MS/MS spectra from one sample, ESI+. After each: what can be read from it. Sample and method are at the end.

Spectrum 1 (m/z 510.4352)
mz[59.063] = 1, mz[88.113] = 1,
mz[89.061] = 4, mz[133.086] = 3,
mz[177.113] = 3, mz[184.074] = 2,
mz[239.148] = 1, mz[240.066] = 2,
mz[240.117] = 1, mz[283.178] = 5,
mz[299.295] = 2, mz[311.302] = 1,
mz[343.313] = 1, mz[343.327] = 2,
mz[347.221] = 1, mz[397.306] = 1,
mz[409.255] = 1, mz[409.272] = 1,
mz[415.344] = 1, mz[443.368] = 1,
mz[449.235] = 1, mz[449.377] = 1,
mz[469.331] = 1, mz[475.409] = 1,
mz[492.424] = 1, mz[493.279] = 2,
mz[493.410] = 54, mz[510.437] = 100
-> Candidate ion formulas, none certain: C31H60NO2S+ (score 0.24, explains 41%). Losses from the precursor: NH3 to 493.410. By mass alone: 133.086 C6H13O3+. RT = 3.0 min

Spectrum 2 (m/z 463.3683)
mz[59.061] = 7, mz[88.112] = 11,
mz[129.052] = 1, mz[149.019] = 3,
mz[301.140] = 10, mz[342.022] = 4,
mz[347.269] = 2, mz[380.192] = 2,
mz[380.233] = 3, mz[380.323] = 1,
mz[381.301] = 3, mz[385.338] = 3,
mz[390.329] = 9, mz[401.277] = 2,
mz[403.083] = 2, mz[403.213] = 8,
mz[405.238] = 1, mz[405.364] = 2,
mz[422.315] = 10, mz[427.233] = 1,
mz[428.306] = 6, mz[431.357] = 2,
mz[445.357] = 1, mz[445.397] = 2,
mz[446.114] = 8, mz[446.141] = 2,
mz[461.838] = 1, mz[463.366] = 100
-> Tentative composition C31H47N2O+. RT = 3.1 min

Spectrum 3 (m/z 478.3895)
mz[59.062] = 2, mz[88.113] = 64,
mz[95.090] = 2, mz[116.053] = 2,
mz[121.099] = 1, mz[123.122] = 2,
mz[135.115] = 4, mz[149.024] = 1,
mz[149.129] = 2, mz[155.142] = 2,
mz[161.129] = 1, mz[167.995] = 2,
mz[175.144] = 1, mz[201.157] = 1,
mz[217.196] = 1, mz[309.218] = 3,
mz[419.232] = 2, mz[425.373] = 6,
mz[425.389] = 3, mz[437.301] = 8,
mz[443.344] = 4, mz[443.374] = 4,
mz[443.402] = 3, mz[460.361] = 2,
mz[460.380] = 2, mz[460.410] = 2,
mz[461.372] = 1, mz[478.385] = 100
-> Candidate ion formulas, none certain: C29H52NO4+ (score 0.72, explains 32%). By mass alone: 88.113 C5H14N+. RT = 3.1 min

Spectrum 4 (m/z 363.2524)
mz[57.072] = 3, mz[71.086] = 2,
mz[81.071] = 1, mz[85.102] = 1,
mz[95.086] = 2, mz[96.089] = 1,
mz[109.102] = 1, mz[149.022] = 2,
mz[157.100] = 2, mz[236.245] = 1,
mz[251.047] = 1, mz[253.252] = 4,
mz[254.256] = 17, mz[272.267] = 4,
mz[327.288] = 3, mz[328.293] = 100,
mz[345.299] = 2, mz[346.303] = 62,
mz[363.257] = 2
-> Tentative composition C22H35O4+. Much of the strong signal is not assigned to this ion. RT = 3.1 min

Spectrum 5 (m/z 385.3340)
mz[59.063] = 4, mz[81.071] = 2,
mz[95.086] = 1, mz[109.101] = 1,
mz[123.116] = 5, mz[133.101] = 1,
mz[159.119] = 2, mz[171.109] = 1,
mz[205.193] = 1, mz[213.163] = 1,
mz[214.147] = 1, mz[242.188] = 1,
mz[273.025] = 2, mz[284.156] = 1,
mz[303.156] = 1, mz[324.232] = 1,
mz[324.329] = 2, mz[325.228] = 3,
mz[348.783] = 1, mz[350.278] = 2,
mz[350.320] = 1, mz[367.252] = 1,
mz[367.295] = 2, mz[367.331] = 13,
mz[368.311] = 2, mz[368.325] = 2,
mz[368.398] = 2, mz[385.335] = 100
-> By mass alone: 133.101 C10H13+, 109.101 C8H13+, 95.086 C7H11+. RT = 3.1 min

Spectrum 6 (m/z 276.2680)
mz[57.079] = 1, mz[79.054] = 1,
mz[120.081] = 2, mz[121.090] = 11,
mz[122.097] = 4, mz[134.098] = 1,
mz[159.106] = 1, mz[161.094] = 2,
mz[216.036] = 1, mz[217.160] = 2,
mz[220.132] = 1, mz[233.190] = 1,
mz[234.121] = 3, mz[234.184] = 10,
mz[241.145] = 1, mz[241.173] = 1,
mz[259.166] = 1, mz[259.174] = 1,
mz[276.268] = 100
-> Tentative composition C19H34N+. RT = 3.2 min

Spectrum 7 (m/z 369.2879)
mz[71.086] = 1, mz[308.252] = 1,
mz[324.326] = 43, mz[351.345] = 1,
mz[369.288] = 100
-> Tentative composition C20H43NaO2P+. This ion alone may not settle the call. RT = 3.2 min

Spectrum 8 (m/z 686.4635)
mz[113.131] = 3, mz[136.043] = 2,
mz[149.023] = 37 [C8H5O3+], mz[167.034] = 9 [C8H7O4+],
mz[205.087] = 9 [C12H13O3+], mz[261.147] = 4 [C16H21O3+],
mz[279.159] = 35 [C16H23O4+], mz[391.283] = 100 [C24H39O4+],
mz[408.297] = 21 [C20H42NO7+], mz[539.427] = 1,
mz[686.462] = 10 [C40H64NO8+ precursor]
-> Tentative composition C40H64NO8+. This ion alone may not settle the call. RT = 3.3 min

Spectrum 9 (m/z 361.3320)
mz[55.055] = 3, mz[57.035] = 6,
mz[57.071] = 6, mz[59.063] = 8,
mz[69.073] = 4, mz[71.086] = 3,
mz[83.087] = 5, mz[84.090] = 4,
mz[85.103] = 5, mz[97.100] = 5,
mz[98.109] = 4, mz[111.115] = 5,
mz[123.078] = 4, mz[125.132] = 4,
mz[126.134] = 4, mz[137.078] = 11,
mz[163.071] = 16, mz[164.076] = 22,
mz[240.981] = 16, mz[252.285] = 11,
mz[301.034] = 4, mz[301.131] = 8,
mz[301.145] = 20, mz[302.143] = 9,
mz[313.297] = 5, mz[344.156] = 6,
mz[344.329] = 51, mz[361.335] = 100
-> By mass alone: 125.132 C9H17+, 97.100 C7H13+, 71.086 C5H11+, 57.071 C4H9+. RT = 3.4 min

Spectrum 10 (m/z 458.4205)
mz[59.060] = 5, mz[88.112] = 90 [C5H14N+],
mz[111.086] = 3, mz[149.135] = 4,
mz[179.141] = 4, mz[199.003] = 4,
mz[315.186] = 10, mz[365.348] = 2,
mz[366.408] = 4 [C25H52N+], mz[377.307] = 3,
mz[377.321] = 5, mz[381.354] = 3,
mz[387.316] = 2, mz[391.325] = 2,
mz[391.358] = 9 [C26H47O2+], mz[398.275] = 6,
mz[398.298] = 21, mz[399.259] = 5,
mz[409.331] = 11, mz[423.355] = 4,
mz[423.392] = 6, mz[440.387] = 3,
mz[441.262] = 3, mz[441.323] = 10,
mz[441.351] = 6, mz[441.369] = 5,
mz[441.390] = 10, mz[458.417] = 100 [C27H56NO4+ precursor]
-> Tentative composition C27H56NO4+. Likely class: Fatty Acyls. RT = 3.4 min

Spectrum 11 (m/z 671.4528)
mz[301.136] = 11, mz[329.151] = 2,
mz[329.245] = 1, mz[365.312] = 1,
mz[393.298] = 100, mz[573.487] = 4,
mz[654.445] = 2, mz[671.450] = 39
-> Tentative composition C38H64NaO8+. RT = 3.4 min

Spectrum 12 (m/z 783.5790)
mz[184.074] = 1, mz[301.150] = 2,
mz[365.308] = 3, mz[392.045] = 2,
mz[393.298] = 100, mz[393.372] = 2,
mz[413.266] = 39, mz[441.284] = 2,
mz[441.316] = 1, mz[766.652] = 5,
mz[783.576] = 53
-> Ion C46H80NaO8+, likely [M+Na]+ of C46H80O8; structure open. RT = 3.4 min.
Candidates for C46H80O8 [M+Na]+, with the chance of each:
- CC(CCC(=O)O)C1CCC2C3C(O)CC4CC(OC(=O)CCCCCCCCCCCCCCCCCCCCC(=O)O)CCC4(C)C3CC(O)C12C (in silico) (0.13)
- not listed (0.87)

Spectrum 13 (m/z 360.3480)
mz[55.056] = 4, mz[57.036] = 5,
mz[57.073] = 5, mz[69.072] = 7,
mz[71.087] = 3, mz[75.045] = 6,
mz[83.087] = 8, mz[85.102] = 3,
mz[93.055] = 9 [C3H9O3+], mz[97.101] = 14 [C7H13+],
mz[105.034] = 4, mz[111.116] = 10 [C8H15+],
mz[125.132] = 7 [C9H17+], mz[139.147] = 4,
mz[153.163] = 3, mz[163.075] = 19,
mz[167.180] = 3, mz[181.194] = 3,
mz[195.211] = 2, mz[251.273] = 6 [C18H35+],
mz[269.283] = 1, mz[301.141] = 6,
mz[342.366] = 3, mz[343.155] = 5,
mz[343.321] = 100 [C21H43O3+]
-> Tentatively the lipid MG O-18:1 (C21H42O3, [M+NH4]+). RT = 3.4 min

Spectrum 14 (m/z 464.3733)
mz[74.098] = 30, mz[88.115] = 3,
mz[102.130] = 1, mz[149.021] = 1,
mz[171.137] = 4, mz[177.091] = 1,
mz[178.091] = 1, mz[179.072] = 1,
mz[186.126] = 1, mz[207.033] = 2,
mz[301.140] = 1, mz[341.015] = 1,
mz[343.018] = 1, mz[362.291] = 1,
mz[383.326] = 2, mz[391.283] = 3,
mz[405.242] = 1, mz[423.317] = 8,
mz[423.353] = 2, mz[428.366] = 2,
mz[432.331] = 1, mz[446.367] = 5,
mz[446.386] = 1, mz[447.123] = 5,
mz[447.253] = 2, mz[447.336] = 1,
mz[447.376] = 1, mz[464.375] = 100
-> Tentative composition C28H50NO4+. This scan alone may not settle the call. RT = 3.4 min

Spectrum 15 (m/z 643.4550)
mz[59.064] = 1, mz[301.140] = 100 [C16H22NaO4+],
mz[365.136] = 5, mz[365.303] = 67,
mz[519.168] = 1, mz[539.255] = 2,
mz[625.424] = 1, mz[643.453] = 60 [C37H64NaO7+ precursor]
-> Tentative composition C37H64NaO7+. RT = 3.5 min

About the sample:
Source: Mus musculus
Treatment: palmitate + oleate
Material: macrophages
Genotype: wild type
Method: QTOF positive mode
Title: Metabolomics Workbench ST000684 - GNPS - Effect of fatty acids on macrophage (wild type versus knockout) lipid levels
